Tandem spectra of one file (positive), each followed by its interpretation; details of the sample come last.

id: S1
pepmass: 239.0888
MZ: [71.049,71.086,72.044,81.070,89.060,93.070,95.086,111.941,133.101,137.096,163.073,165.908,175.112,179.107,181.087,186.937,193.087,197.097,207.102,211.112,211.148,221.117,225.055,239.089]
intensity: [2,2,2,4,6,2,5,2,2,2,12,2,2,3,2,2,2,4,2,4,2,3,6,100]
Composition C10H16NaO5+; not identified further. This ion alone may not settle the call. Retention 14.7 min.

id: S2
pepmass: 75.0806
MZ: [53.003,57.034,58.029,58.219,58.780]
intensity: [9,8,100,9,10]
Best ion formula, uncertain: C4H11O+. Retention 14.7 min.

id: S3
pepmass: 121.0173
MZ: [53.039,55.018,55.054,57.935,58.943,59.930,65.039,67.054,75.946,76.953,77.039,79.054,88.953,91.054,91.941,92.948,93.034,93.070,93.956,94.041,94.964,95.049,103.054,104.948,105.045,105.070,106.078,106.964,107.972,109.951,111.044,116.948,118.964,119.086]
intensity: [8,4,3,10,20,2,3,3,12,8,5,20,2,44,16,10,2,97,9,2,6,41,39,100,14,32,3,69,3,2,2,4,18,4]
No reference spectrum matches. No confident formula. Retention 14.8 min.

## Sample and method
Instrument: Q Exactive HF
Material: river surface water
Method: LC-HRMS Q Exactive HF, positive mode
Setting: river, Luxembourg monitoring
Extract: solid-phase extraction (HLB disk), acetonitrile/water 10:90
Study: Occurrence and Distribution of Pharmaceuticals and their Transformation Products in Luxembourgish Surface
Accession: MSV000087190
